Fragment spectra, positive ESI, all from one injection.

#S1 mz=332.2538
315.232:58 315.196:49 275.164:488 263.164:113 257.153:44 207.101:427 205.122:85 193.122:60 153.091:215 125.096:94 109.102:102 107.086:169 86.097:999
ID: Low-mass fragments fit 125.096 C8H13O+, 109.102 C8H13+, 107.086 C8H11+. Retention time: 7.8 min.

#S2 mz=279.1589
150.027:81 149.023:999[C8H5O3+] 57.071:134[C4H9+]
ID: C16H23O4+; most likely C16H22O4 as [M+H]+. No structure assigned. Likely class: Benzene and substituted derivatives. Retention time: 5.3 min.
Chance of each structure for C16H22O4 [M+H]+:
  Dibutyl phthalate, CCCCOC(=O)c1ccccc1C(=O)OCCCC: 0.30
  Diisobutyl phthalate, CC(C)COC(=O)c1ccccc1C(=O)OCC(C)C: 0.11
  none of these: 0.59

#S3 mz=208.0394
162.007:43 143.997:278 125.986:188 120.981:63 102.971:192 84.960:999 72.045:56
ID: Reads as calcium adduct ion (CaC7H10N3O2+). Retention time: 5.7 min.

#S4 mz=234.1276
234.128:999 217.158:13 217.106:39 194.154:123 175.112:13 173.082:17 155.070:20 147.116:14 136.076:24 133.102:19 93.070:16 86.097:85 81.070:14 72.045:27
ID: Low-mass fragments fit 133.102 C10H13+, 81.070 C6H9+. Retention time: 6.4 min.

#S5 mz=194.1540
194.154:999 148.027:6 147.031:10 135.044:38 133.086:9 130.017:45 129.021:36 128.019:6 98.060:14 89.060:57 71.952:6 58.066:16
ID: Ion formula probably C12H20NO+. This spectrum alone may not be enough to confirm it. Retention time: 7.8 min.

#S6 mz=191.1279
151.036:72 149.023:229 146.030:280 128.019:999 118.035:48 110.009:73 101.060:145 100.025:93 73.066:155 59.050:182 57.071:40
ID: Ion formula probably C9H19O4+. This spectrum alone may not be enough to confirm it. Much of the strong signal is not assigned to this ion. Retention time: 6.1 min.

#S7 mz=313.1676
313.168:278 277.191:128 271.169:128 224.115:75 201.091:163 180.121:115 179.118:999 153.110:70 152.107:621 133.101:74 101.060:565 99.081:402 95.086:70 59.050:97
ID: Precursor loses HCl to 277.191. Low-mass fragments fit 152.107 C9H14NO+, 133.101 C10H13+, 101.060 C5H9O2+, 99.081 C6H11O+, 95.086 C7H11+. Ranked ion formulas (unconfirmed): C15H26N2O3P+, score 0.17; C16H26ClN2O2+, score 0.09. Retention time: 7.3 min.

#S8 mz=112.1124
112.112:425[C7H14N+ (precursor)] 58.066:999[C3H8N+]
ID: Ion formula probably C7H14N+. This spectrum alone may not be enough to confirm it. Retention time: 7.9 min.
Chance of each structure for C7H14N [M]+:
  1,1-dimethyl-3,6-dihydro-2H-pyridin-1-ium, C[N+]1(C)CC=CCC1: 0.18
  none of these: 0.82

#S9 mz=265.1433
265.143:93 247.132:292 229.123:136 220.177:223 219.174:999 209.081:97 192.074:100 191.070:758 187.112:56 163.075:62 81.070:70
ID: C15H21O4+; most likely C15H20O4 as [M+H]+. No structure assigned. Much of the strong signal is not assigned to this ion. Retention time: 7.7 min.

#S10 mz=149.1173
121.029:999 107.086:122 105.034:57 97.008:60 93.034:60 79.055:76[C6H7+] 73.066:660[C4H9O+] 65.039:186[C5H5+] 59.050:437[C3H7O+]
ID: Ion formula probably C7H17O3+. This spectrum alone may not be enough to confirm it. Retention time: 6.1 min.
Chance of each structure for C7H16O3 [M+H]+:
  1-(1-methoxypropan-2-yloxy)propan-2-ol, COCC(C)OCC(C)O: 0.15
  none of these: 0.85

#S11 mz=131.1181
131.118:251[C6H15N2O+ (precursor)] 103.087:191[C4H11N2O+] 86.105:49 85.102:999 75.056:50[C2H7N2O+] 74.097:128[C4H12N+] 73.065:42[C4H9O+] 72.081:208[C4H10N+] 58.066:151[C3H8N+] 57.071:593[C4H9+] 53.003:50[C3HO+]
ID: C6H15N2O+; most likely C6H14N2O as [M+H]+. No structure assigned. Retention time: 5.5 min.
Chance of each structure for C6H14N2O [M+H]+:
  N-butyl-N-ethylnitrous amide, CCCCN(CC)N=O: 0.31
  none of these: 0.69

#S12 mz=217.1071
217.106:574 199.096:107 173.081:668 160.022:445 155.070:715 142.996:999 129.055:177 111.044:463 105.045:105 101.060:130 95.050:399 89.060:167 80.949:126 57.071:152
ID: Precursor loses H2O to 199.096. Low-mass fragments fit 173.081 C8H13O4+, 155.070 C8H11O3+, 129.055 C6H9O3+, 111.044 C6H7O2+, 105.045 C6H5N2+, 101.060 C5H9O2+. Retention time: 8.1 min.

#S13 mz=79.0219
79.022:999[C2H7OS+ (precursor)] 63.999:785 62.019:66 61.011:256[C2H5S+]
ID: Ion formula probably C2H7OS+. Retention time: 5.4 min.
Chance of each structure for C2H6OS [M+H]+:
  Dimethyl sulfoxide, C[S+](C)[O-]: 0.21
  2-Mercaptoethanol, OCCS: 0.04
  none of these: 0.75

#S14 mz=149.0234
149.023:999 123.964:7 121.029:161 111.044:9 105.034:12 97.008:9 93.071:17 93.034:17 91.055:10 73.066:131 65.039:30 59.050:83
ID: The ion is C8H5O3+. Possibly formed in the source. Retention time: 8.1 min.

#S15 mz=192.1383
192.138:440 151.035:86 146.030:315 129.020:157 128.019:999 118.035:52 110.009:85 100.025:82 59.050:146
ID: Ion formula probably C12H18NO+. This ion alone may not settle the call. Much of the strong signal is not assigned to this ion. Retention time: 7.7 min.

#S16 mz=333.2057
315.232:111 315.195:97[C20H27O3+] 276.167:209 275.164:999[C17H23O3+] 263.164:249[C16H23O3+] 257.153:88[C17H21O2+] 208.105:122 207.101:942[C12H15O3+] 193.122:85[C12H17O2+] 153.091:478[C9H13O2+] 125.096:215[C8H13O+] 109.102:101[C8H13+] 107.086:243[C8H11+] 71.050:87[C4H7O+]
ID: Tentatively Cannabichromanon, CCCCCc1cc(O)c2c(c1)OC(C)(C)C(CCC(C)=O)C2=O or a related isomer (C20H28O4, [M+H]+). Likely class: Benzopyrans. Retention time: 8.0 min.
Chance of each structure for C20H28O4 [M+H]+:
  Cannabichromanon, CCCCCc1cc(O)c2c(c1)OC(C)(C)C(CCC(C)=O)C2=O: 0.47
  none of these: 0.53

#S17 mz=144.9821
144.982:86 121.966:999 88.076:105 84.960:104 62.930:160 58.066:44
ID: Reads as iron adduct ion (FeC3H7NO2+). Retention time: 6.9 min.

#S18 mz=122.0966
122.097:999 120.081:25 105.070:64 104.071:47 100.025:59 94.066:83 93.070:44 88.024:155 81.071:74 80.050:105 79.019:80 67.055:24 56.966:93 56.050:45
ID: Ion formula probably C8H12N+. This spectrum alone may not be enough to confirm it. Retention time: 6.8 min.

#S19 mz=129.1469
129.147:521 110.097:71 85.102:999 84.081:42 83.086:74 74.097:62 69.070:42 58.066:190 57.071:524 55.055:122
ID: No annotation. Retention time: 8.2 min.

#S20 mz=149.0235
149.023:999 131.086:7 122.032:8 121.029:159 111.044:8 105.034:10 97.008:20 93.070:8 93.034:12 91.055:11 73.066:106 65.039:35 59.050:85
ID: The ion is C8H5O3+. Retention time: 5.6 min.

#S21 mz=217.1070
217.106:438[C10H17O5+ (precursor)] 198.149:173 173.081:634[C8H13O4+] 160.022:375 155.070:764[C8H11O3+] 142.996:999 129.055:145[C6H9O3+] 111.044:433[C6H7O2+] 105.045:123 101.060:121[C5H9O2+] 95.050:468[C6H7O+] 89.060:162[C4H9O2+] 57.071:179[C4H9+] 53.039:163[C4H5+]
ID: Ion formula probably C10H17O5+. Retention time: 6.2 min.

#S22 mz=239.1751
199.189:132 198.185:999 197.173:519 196.170:101[C12H22NO+] 133.086:74 126.128:476[C8H16N+] 98.097:232[C6H12N+] 96.081:195[C6H10N+] 89.060:350 70.066:327[C4H8N+]
ID: Ion formula probably C13H23N2O2+. This spectrum alone may not be enough to confirm it. Retention time: 5.2 min.

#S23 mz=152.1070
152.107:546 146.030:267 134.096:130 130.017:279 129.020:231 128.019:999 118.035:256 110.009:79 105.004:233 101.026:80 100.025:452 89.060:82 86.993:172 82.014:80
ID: Ion formula probably C9H14NO+. This spectrum alone may not be enough to confirm it. Much of the strong signal is not assigned to this ion. Retention time: 6.0 min.

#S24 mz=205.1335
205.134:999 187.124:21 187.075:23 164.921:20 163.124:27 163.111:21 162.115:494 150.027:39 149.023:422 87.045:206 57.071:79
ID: The ion is C12H17N2O+. Retention time: 7.0 min.

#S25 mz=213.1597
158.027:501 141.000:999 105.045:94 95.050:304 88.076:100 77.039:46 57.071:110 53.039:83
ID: The ion is C11H21N2O2+. This ion alone may not settle the call. Much of the strong signal is not assigned to this ion. Retention time: 5.9 min.

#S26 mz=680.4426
177.112:94[C8H17O4+] 143.107:40[C8H15O2+] 133.086:565[C6H13O3+] 131.070:40[C6H11O3+] 99.081:200[C6H11O+] 89.060:999[C4H9O2+] 87.045:139[C4H7O2+]
ID: C30H66NO15+; most likely C30H62O15 as [M+NH4]+. No structure assigned. Likely class: Organooxygen compounds. Retention time: 6.0 min.
Chance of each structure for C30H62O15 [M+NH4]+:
  CCOCCOCCOCCOCCOCCOCCOCCOCCOCCOCCOCCOCCOCCOCCO: 0.43
  OCCOCCOCCOCCOCCOCCOCCCCOCCOCCOCCOCCOCCOCCOCCO: 0.17
  none of these: 0.40

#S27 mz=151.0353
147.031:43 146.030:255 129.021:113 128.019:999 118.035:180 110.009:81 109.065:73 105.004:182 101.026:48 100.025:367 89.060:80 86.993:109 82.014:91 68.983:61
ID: Reads as magnesium adduct ion (MgC5H7N2O2+). Retention time: 6.4 min.

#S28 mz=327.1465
293.139:50 247.133:43 243.098:51 242.094:588[C16H13NNa+] 225.086:104 224.084:723 206.117:43 100.113:115[C6H14N+] 98.985:550 89.060:78 86.061:999[C4H8NO+]
ID: Ion formula probably C20H20N2NaO+. This ion alone may not settle the call. Retention time: 5.3 min.

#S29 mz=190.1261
190.126:999[C9H20NOS+ (precursor)] 150.026:54 149.023:657 148.078:29 134.063:241[C5H12NOS+] 105.963:57 102.055:41 86.097:69[C5H12N+] 78.001:88[CH4NOS+] 59.050:477[C3H7O+] 57.071:163[C4H9+]
ID: Ion formula probably C9H20NOS+. This spectrum alone may not be enough to confirm it. Retention time: 8.2 min.

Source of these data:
Species named by the depositors: Water
Method: in-house method, reversed-phase LC-HRMS
Material: drinking water passive sampler extract
